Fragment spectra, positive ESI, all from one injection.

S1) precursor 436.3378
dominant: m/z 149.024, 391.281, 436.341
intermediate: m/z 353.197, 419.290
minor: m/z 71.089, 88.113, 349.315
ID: Losses from the precursor: C2H7N to 391.281. By mass alone: 88.113 C5H14N+. No formula scored well. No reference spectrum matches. It comes off at 9.7 min.

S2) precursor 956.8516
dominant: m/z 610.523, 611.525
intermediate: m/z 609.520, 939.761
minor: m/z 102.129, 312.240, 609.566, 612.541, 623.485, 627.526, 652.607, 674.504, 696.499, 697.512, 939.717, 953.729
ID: Best ion formula, uncertain: C61H114NO6+. A better scan would help confirm this. It comes off at 10.3 min.

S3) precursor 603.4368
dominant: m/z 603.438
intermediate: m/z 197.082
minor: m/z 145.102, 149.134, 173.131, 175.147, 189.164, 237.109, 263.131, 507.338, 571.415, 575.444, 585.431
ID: Losses from the precursor: H2O to 585.431, CH4O to 571.415. No formula scored well. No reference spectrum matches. It comes off at 9.4 min.

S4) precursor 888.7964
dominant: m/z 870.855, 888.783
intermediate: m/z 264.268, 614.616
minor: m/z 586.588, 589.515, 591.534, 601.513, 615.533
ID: The ion is C56H106NO6+. A better scan would help confirm this. It comes off at 10.6 min.

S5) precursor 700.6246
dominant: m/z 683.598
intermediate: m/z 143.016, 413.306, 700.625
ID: [M+NH4]+ of C42H82O4S; a weak lead is octadecyl 3-(3-octadecoxy-3-oxopropyl)sulfanylpropanoate, CCCCCCCCCCCCCCCCCCOC(=O)CCSCCC(=O)OCCCCCCCCCCCCCCCCCC or something close to it. It comes off at 9.9 min.
Ranked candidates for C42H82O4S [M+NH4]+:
- octadecyl 3-(3-octadecoxy-3-oxopropyl)sulfanylpropanoate, CCCCCCCCCCCCCCCCCCOC(=O)CCSCCC(=O)OCCCCCCCCCCCCCCCCCC 0.52
- CC(C)CCCCCCCCCCCCCCCOC(=O)CCSCCC(=O)OCCCCCCCCCCCCCCCC(C)C 0.11
- none of these 0.37
Fragment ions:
- 143.016 = C6H7O2S+
- 683.598 = C42H83O4S+ (loss of NH3)
- 700.625 = precursor

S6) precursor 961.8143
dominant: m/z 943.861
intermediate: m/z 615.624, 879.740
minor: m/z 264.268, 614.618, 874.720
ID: Best ion formula, uncertain: C61H110NaO6+. This ion alone may not settle the call. It comes off at 10.3 min.

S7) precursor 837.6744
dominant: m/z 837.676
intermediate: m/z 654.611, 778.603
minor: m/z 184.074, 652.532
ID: Likely the lipid SM 42:1;O2 (C47H95N2O6P, [M+Na]+). It comes off at 9.7 min.
Fragment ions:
- 778.603 = C44H86NNaO6P+ (loss of C3H9N)
- 837.676 = precursor

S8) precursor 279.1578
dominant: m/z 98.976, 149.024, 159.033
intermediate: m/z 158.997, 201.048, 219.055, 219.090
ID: Probably not a sample metabolite as such: calcium adduct ion, CaC10H27N2O4+. It comes off at 9.7 min.

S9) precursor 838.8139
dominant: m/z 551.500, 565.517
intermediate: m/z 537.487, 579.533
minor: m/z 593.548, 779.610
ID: Best ion formula, uncertain: C53H108NO5+. Much of the strong signal is not assigned to this ion. It comes off at 10.6 min.

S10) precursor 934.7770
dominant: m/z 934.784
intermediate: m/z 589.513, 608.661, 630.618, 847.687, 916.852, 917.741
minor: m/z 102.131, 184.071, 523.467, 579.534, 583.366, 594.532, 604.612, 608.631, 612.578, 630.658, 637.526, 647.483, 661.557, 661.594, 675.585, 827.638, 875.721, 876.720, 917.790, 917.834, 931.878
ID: Best ion formula, uncertain: C60H104NO6+. It comes off at 10.3 min.

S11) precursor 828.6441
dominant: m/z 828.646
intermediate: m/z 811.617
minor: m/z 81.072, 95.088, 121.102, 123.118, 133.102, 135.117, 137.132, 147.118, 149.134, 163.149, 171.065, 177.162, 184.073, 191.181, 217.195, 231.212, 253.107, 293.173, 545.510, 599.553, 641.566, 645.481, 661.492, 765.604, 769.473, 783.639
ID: Likely the lipid PA 44:3 (C47H87O8P, [M+NH4]+). It comes off at 9.4 min.
Fragment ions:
- 121.102 = C9H13+
- 123.118 = C9H15+
- 133.102 = C10H13+
- 135.117 = C10H15+
- 137.132 = C10H17+
- 147.118 = C11H15+
- 163.149 = C12H19+
- 171.065 = C8H11O4+
- 217.195 = C16H25+
- 231.212 = C17H27+
- 253.107 = C13H17O5+
- 293.173 = C17H25O4+
- 641.566 = C39H78O4P+
- 645.481 = C36H70O7P+
- 811.617 = C47H88O8P+ (loss of NH3)
- 828.646 = precursor

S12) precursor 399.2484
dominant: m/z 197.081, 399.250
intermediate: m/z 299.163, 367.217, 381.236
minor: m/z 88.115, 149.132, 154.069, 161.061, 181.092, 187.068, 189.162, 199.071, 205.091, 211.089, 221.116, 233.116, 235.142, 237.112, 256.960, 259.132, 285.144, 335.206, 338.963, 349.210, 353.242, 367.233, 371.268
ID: The ion is C25H35O4+. A better scan would help confirm this. It comes off at 10.0 min.
Fragment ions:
- 149.132 = C11H17+
- 197.081 = C10H13O4+
- 221.116 = C13H17O3+
- 233.116 = C14H17O3+
- 237.112 = C13H17O4+
- 259.132 = C16H19O3+
- 299.163 = C19H23O3+
- 399.250 = precursor

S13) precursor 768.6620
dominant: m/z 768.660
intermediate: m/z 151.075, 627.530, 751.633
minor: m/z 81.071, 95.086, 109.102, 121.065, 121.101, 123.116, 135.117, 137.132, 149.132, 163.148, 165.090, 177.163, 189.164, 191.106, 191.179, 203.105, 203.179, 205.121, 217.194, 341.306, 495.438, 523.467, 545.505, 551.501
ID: C53H86NO2+; most likely C53H82O2 as [M+NH4]+. No structure assigned. It comes off at 10.1 min.
Ranked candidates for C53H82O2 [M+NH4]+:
- plastoquinol-9, CC(C)=CCCC(C)=CCCC(C)=CCCC(C)=CCCC(C)=CCCC(C)=CCCC(C)=CCCC(C)=CCCC(C)=CCc1cc(O)c(C)c(C)c1O 0.15
- plastochromanol 8, CC(C)=CCCC(C)=CCCC(C)=CCCC(C)=CCCC(C)=CCCC(C)=CCCC(C)=CCCC(C)=CCCC1(C)CCc2cc(O)c(C)c(C)c2O1 0.11
- CC(C)=CCCC(C)=CCCC(C)=CCCC(C)=CCCC(C)=CCCC(C)=CCCC(C)=CCCC(C)=CCCC(C)=CCCc1cc(O)cc(C)c1O 0.03
- none of these 0.71
Fragment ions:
- 95.086 = C7H11+
- 109.102 = C8H13+
- 121.065 = C8H9O+
- 121.101 = C9H13+
- 123.116 = C9H15+
- 135.117 = C10H15+
- 137.132 = C10H17+
- 149.132 = C11H17+
- 151.075 = C9H11O2+
- 163.148 = C12H19+
- 165.090 = C10H13O2+
- 177.163 = C13H21+
- 189.164 = C14H21+
- 191.106 = C12H15O2+
- 191.179 = C14H23+
- 203.105 = C13H15O2+
- 203.179 = C15H23+
- 205.121 = C13H17O2+
- 217.194 = C16H25+
- 545.505 = C40H65+
- 751.633 = C53H83O2+ (loss of NH3)
- 768.660 = precursor

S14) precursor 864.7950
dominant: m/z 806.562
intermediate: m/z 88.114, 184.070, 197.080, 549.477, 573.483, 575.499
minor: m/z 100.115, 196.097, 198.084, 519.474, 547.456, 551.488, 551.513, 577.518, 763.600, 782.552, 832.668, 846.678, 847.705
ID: Best ion formula, uncertain: C54H106NO6+. It comes off at 10.1 min.

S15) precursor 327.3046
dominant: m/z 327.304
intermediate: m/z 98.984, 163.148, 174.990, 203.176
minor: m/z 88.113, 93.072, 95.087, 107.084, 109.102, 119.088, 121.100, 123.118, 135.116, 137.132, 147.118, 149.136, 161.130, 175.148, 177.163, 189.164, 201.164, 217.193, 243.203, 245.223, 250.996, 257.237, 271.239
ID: By mass alone: 163.148 C12H19+, 123.118 C9H15+, 109.102 C8H13+, 95.087 C7H11+, 88.113 C5H14N+. No formula scored well. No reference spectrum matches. It comes off at 9.5 min.

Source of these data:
Organism or sample type: Mus musculus
Enos background: +/+
Material: kidney
Genotype: db/m
Health: control
Dataset: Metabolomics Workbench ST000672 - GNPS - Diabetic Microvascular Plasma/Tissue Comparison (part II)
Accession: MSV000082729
